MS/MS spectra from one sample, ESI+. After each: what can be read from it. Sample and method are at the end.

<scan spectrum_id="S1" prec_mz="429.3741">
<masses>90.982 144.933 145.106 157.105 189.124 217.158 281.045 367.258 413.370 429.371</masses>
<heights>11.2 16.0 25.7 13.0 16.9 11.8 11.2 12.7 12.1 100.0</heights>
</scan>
Tentative composition C29H49O2+. Much of the strong signal is not assigned to this ion. RT = 8.3 min

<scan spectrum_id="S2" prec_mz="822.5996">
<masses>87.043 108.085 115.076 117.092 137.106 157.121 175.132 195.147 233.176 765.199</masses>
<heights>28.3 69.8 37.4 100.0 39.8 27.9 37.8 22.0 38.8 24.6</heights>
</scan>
By mass alone: 117.092 C6H13O2+, 115.076 C6H11O2+. Formula: undetermined. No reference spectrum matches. RT = 8.8 min

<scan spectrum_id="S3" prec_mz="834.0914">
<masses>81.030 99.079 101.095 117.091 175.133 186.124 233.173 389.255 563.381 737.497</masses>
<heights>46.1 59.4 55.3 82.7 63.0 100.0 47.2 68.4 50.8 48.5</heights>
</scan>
Formula: undetermined. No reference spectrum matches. RT = 8.8 min

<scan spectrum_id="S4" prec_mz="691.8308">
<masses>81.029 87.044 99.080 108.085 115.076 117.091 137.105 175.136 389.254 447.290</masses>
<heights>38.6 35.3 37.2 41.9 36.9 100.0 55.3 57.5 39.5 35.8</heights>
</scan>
By mass alone: 115.076 C6H11O2+, 87.044 C4H7O2+. Formula: undetermined. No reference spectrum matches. RT = 8.9 min

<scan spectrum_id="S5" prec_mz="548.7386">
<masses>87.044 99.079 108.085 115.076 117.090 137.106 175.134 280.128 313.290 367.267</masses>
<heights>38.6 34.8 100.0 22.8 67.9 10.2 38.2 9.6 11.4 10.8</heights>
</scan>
By mass alone: 115.076 C6H11O2+, 87.044 C4H7O2+. Formula: undetermined. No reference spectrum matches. RT = 8.9 min

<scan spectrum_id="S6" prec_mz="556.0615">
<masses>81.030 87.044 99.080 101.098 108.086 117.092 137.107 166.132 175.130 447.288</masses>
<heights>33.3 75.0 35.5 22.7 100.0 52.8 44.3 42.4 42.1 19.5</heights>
<ion>"" "C4H7O2+" "C6H11O+" "" "" "C6H13O2+" "C8H13N2+" "" "C10H17F2+" ""</ion>
</scan>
Tentative composition C22H18Cl2F6N3O3+. A better scan would help confirm this. RT = 8.9 min.
Possible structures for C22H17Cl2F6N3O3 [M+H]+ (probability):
- 19% Fluralaner, Cc1cc(C2=NOC(c3cc(Cl)cc(Cl)c3)(C(F)(F)F)C2)ccc1C(=O)NCC(O)=NCC(F)(F)F
- 81% none of these

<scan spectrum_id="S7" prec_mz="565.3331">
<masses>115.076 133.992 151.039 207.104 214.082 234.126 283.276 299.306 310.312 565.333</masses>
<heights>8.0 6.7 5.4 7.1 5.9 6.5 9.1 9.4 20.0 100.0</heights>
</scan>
By mass alone: 115.076 C6H11O2+. Formula: undetermined. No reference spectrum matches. RT = 8.8 min

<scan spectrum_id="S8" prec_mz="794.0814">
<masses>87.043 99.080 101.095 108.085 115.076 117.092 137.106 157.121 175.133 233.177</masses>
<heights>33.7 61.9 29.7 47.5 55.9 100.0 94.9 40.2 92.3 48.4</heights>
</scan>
By mass alone: 117.092 C6H13O2+, 115.076 C6H11O2+, 87.043 C4H7O2+. Formula: undetermined. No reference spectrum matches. RT = 8.7 min

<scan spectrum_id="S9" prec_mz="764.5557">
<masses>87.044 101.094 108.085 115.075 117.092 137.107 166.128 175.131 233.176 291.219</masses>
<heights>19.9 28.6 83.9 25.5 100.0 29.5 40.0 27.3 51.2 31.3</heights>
<ion>"C4H7O2+" "" "" "C6H11O2+" "C6H13O2+" "" "" "C9H19O3+" "C15H23NO+•" "C18H29NO2+•"</ion>
</scan>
Tentative composition C44H79NO7P+. A better scan would help confirm this. RT = 8.4 min

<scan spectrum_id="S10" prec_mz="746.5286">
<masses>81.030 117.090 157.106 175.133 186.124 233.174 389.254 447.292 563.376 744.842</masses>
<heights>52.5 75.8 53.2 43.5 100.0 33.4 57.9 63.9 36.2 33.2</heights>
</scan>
Formula: undetermined. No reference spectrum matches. RT = 8.3 min

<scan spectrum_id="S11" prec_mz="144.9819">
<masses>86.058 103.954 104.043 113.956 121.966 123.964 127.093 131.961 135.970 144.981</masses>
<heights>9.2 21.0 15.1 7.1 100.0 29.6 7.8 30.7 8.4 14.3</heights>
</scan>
Reads as inorganic or metal-containing ion. RT = 8.9 min

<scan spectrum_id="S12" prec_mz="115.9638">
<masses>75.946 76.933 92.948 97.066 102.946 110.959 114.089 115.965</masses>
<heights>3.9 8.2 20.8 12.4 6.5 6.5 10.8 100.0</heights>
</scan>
Reads as inorganic or metal-containing ion. RT = 8.7 min

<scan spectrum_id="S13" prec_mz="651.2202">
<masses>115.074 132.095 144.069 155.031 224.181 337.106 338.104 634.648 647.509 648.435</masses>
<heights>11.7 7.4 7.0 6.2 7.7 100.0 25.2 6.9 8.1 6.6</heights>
<ion>"C6H11O2+" "" "" "C5H8NaO4+" "" "" "" "" "" ""</ion>
</scan>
Tentative composition C36H36NaO10+. A better scan would help confirm this. RT = 8.8 min

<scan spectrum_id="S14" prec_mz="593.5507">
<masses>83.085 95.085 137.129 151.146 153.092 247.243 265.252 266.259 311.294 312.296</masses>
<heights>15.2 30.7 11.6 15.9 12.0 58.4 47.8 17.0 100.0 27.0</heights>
<ion>"C6H11+" "C7H11+" "" "" "C9H13O2+" "C18H31+" "C18H33O+" "" "C20H39O2+" ""</ion>
</scan>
Tentative composition C38H73O4+. Class: Fatty Acyls. RT = 8.6 min

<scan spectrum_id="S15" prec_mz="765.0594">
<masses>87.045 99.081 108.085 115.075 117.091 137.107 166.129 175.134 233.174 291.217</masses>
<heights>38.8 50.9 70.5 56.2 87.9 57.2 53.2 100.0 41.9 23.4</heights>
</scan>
By mass alone: 137.107 C8H13N2+, 87.045 C4H7O2+. Formula: undetermined. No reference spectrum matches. RT = 8.5 min

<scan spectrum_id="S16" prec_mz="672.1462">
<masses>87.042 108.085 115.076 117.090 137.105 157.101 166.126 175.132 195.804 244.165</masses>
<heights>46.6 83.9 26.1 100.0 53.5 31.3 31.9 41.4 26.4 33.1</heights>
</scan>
By mass alone: 157.101 C12H13+, 115.076 C6H11O2+. Formula: undetermined. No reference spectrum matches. RT = 8.4 min

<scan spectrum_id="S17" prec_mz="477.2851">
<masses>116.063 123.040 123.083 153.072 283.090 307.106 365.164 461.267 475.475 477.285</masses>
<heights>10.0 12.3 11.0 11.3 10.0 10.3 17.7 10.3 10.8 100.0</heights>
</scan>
Formula: undetermined. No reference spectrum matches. RT = 8.7 min

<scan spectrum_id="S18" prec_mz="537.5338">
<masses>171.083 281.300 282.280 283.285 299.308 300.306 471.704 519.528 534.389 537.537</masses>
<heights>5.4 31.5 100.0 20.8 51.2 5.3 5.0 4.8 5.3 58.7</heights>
<ion>"" "" "C18H36NO+" "" "C18H39N2O+" "" "" "C34H67N2O+ loss of H2O" "" "C34H69N2O2+ (precursor)"</ion>
</scan>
Ion C34H69N2O2+, likely [M+H]+ of C34H68N2O2; structure open. A better scan would help confirm this. RT = 8.4 min.
Possible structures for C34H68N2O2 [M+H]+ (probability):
- 28% N-[2-(hexadecanoylamino)ethyl]hexadecanamide, CCCCCCCCCCCCCCCC(=O)NCCNC(=O)CCCCCCCCCCCCCCC
- 3% 2-hexyl-N-[2-(2-hexyldecanoylamino)ethyl]decanamide, CCCCCCCCC(CCCCCC)C(=O)NCCNC(=O)C(CCCCCC)CCCCCCCC
- 69% none of these

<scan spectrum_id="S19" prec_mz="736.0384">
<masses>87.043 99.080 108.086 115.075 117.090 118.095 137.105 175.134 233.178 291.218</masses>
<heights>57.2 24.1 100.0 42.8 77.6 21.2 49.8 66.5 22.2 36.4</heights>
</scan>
By mass alone: 87.043 C4H7O2+. Formula: undetermined. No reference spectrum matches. RT = 8.3 min

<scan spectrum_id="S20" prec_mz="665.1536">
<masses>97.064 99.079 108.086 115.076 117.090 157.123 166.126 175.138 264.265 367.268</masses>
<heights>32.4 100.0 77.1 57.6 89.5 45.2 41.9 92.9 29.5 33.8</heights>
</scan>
By mass alone: 115.076 C6H11O2+. Formula: undetermined. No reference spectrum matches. RT = 8.5 min

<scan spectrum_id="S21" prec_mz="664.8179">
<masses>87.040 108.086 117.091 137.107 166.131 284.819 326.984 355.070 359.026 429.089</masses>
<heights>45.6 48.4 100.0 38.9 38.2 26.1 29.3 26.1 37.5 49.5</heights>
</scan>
By mass alone: 137.107 C8H13N2+. Formula: undetermined. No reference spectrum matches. RT = 8.4 min

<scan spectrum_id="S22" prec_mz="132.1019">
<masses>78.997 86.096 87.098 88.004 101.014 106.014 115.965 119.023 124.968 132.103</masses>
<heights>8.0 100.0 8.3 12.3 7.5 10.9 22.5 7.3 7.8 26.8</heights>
<ion>"" "C5H12N+ loss of CH2O2" "" "" "" "" "" "" "" "C6H14NO2+ (precursor)"</ion>
</scan>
Ion C6H14NO2+, likely [M+H]+ of C6H13NO2; structure open. Class: Carboxylic acids and derivatives. A better scan would help confirm this. RT = 8.7 min.
Possible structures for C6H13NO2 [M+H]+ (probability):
- 12% Leucine, CC(C)CC(N)C(=O)O
- 6% Isoleucine, CCC(C)C(N)C(=O)O
- 4% Norleucine, CCCCC(N)C(=O)O
- 78% none of these

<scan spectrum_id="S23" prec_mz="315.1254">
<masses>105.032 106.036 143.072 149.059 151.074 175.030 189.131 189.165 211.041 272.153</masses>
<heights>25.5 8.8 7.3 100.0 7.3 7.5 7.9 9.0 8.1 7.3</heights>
<ion>"C7H5O+" "" "" "C9H9O2+" "C9H11O2+" "" "" "" "" ""</ion>
</scan>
Tentatively Diethylene glycol dibenzoate, O=C(OCCOCCOC(=O)c1ccccc1)c1ccccc1 (C18H18O5, [M+H]+). RT = 8.8 min.
Possible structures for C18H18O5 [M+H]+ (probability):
- 60% Diethylene glycol dibenzoate, O=C(OCCOCCOC(=O)c1ccccc1)c1ccccc1
- 40% none of these

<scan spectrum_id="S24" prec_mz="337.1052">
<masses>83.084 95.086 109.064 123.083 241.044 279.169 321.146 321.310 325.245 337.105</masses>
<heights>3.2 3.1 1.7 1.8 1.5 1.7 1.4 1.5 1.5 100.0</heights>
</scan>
Tentative composition C18H18NaO5+. RT = 8.5 min

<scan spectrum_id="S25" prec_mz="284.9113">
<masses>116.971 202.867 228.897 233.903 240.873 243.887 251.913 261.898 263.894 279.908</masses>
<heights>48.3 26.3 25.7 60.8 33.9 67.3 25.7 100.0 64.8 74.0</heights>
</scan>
Reads as inorganic or metal-containing ion. A better scan would help confirm this. RT = 8.7 min

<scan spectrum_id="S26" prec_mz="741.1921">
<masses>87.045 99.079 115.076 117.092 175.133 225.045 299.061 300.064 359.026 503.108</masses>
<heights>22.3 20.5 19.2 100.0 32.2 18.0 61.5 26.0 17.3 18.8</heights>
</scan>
By mass alone: 117.092 C6H13O2+, 115.076 C6H11O2+, 87.045 C4H7O2+. Formula: undetermined. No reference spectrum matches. RT = 8.9 min

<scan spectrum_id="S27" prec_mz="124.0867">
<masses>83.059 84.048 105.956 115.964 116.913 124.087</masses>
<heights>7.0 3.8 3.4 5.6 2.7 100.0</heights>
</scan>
Tentative composition C6H10N3+. RT = 8.5 min

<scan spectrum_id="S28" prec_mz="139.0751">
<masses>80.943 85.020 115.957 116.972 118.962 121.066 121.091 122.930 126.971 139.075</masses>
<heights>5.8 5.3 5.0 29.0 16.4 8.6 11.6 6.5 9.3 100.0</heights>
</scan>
Tentative composition C8H11O2+. RT = 8.6 min

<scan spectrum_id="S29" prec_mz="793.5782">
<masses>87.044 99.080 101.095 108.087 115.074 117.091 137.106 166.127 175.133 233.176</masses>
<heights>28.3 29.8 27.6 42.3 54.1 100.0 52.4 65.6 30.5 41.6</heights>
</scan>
By mass alone: 87.044 C4H7O2+. Formula: undetermined. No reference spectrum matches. RT = 8.6 min

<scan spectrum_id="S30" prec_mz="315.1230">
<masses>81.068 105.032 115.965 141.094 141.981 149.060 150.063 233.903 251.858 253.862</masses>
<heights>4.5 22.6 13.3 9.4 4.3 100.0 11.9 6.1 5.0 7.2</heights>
<ion>"" "C7H5O+ benzoyl" "" "" "" "C9H9O2+ (piece *CCOC(=O)c1ccccc1)" "" "" "" ""</ion>
</scan>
Likely Diethylene glycol dibenzoate, O=C(OCCOCCOC(=O)c1ccccc1)c1ccccc1 (C18H18O5, [M+H]+). A better scan would help confirm this. RT = 8.3 min.
Possible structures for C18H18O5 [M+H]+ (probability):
- 87% Diethylene glycol dibenzoate, O=C(OCCOCCOC(=O)c1ccccc1)c1ccccc1
- 13% none of these

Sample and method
Organism or sample type: Homo sapiens
Mass spectrometer: maXis
Extract: ethanol extraction
Material: stool
Recent antibiotic use: <1 month
Dataset: CMI - UVA Fecal Metabolomics 10.11.2018
